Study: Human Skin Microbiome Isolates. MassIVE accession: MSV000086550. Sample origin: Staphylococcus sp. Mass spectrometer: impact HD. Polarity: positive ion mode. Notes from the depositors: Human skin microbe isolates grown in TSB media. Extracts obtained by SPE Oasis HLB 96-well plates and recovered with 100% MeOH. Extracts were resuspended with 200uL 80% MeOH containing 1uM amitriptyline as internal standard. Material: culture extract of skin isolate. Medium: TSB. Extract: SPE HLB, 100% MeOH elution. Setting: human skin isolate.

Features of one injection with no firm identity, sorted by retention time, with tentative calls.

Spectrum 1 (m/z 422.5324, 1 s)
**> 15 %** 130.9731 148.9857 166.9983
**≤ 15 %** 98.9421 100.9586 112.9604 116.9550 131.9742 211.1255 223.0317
Likely inorganic or metal-containing ion. Estimated probability 0.80.

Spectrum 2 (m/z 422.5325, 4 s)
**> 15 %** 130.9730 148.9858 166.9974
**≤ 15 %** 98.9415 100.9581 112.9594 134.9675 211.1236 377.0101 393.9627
Likely inorganic or metal-containing ion. Estimated probability 0.80.

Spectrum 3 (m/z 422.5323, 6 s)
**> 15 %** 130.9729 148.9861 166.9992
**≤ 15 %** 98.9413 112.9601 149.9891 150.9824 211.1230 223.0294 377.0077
Likely inorganic or metal-containing ion. Estimated probability 0.80.

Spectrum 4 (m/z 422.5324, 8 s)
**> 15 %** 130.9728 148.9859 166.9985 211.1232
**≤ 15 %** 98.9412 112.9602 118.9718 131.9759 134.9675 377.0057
Likely inorganic or metal-containing ion. Estimated probability 0.80.

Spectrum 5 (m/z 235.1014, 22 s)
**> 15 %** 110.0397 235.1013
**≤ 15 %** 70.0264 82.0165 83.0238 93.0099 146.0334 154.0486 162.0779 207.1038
No confident match or formula.

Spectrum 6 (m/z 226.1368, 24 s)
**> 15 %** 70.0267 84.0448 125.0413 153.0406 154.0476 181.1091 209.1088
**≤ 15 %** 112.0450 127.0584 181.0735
Losses from the precursor: NH3 to 209.1088.

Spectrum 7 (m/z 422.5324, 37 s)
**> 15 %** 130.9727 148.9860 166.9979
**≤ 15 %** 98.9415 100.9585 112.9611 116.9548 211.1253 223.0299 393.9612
Likely inorganic or metal-containing ion. Estimated probability 0.80.

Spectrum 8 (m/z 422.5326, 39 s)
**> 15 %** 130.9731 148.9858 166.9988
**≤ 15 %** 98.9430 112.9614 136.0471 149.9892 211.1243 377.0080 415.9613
Likely inorganic or metal-containing ion. Estimated probability 0.80.

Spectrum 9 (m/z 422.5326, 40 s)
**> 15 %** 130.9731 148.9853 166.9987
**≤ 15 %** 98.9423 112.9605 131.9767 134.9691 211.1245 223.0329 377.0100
Likely inorganic or metal-containing ion. Estimated probability 0.80.

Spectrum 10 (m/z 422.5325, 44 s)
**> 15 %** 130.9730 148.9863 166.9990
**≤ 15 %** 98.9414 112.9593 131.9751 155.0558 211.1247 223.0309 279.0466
Likely inorganic or metal-containing ion. Estimated probability 0.80.

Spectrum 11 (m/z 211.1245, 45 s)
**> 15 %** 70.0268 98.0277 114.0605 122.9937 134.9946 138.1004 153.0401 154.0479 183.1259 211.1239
No annotation.

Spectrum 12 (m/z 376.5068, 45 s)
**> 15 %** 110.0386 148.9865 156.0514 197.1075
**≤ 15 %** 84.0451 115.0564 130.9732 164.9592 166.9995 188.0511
Likely inorganic or metal-containing ion. This scan alone may not settle the call. Estimated probability 0.77.

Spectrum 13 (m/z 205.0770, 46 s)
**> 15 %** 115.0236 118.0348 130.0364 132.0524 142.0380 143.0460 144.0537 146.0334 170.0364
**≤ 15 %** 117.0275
Unknown.

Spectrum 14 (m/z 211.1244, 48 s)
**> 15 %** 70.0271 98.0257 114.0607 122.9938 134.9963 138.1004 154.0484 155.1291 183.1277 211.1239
Not annotated.

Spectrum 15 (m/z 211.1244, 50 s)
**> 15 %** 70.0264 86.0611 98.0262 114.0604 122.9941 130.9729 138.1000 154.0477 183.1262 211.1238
Unknown.

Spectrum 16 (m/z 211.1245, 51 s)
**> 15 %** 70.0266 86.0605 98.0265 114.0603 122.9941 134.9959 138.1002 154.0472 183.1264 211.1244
No annotation.

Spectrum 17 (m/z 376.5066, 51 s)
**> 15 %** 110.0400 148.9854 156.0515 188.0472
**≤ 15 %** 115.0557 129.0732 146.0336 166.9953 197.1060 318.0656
Likely inorganic or metal-containing ion. This scan alone may not settle the call. Estimated probability 0.67.

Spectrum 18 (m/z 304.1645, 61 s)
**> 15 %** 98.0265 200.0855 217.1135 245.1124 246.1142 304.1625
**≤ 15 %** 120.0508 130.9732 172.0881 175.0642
Probably not a sample metabolite as such: magnesium adduct ion, MgC14H29O3Cl+. Estimated probability 0.91.

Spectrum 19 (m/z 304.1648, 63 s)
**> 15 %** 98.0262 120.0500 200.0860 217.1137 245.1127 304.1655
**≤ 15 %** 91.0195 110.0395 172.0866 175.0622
Probably not a sample metabolite as such: magnesium adduct ion, MgC14H29O3Cl+. Estimated probability 0.91.

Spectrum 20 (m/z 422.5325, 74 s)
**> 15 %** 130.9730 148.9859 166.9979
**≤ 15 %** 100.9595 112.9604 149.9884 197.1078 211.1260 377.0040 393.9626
Likely inorganic or metal-containing ion. Estimated probability 0.80.

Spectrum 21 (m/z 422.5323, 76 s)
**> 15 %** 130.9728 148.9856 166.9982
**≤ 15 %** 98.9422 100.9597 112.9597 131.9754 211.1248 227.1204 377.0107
Likely inorganic or metal-containing ion. Estimated probability 0.80.

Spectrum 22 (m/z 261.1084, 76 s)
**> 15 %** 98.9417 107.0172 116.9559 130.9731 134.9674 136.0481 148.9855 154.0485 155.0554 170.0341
Unknown.

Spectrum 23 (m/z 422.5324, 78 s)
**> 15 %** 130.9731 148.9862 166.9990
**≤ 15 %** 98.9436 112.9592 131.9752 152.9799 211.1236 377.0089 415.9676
Likely inorganic or metal-containing ion. Estimated probability 0.80.

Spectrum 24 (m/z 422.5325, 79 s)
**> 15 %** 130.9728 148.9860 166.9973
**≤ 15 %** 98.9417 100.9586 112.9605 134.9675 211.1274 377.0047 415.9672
Likely inorganic or metal-containing ion. Estimated probability 0.80.

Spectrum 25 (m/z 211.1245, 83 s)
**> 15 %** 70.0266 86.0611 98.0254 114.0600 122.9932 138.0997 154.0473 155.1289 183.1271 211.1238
Unknown.

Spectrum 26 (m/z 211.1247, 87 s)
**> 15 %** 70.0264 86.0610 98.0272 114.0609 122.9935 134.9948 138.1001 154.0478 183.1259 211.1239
Not annotated.

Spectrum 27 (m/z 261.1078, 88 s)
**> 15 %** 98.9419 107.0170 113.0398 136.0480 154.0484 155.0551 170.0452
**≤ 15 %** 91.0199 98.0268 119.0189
Losses from the precursor: C3H9NO2 to 170.0452. Small ions: 170.0452 C7H8NO4+.

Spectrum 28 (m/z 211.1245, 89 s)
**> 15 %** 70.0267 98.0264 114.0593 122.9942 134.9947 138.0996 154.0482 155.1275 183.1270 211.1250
Not annotated.

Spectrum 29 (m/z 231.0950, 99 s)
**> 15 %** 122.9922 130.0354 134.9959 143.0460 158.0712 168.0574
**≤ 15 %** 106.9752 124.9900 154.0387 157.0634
No annotation.

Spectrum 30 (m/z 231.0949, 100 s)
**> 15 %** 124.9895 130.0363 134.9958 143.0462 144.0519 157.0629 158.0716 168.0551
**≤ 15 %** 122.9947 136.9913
Unassigned.

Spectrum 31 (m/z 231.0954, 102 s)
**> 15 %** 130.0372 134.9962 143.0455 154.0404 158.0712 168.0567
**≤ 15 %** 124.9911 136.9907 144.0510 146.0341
No annotation.

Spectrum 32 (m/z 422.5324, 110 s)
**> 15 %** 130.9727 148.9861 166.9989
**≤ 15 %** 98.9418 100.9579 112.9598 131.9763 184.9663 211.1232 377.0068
Likely inorganic or metal-containing ion. Estimated probability 0.80.

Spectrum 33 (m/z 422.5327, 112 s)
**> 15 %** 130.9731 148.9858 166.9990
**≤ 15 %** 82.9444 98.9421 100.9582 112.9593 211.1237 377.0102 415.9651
Likely inorganic or metal-containing ion. Estimated probability 0.80.

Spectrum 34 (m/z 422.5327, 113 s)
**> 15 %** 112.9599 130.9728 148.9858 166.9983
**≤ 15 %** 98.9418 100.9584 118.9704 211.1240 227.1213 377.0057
Likely inorganic or metal-containing ion. Estimated probability 0.80.
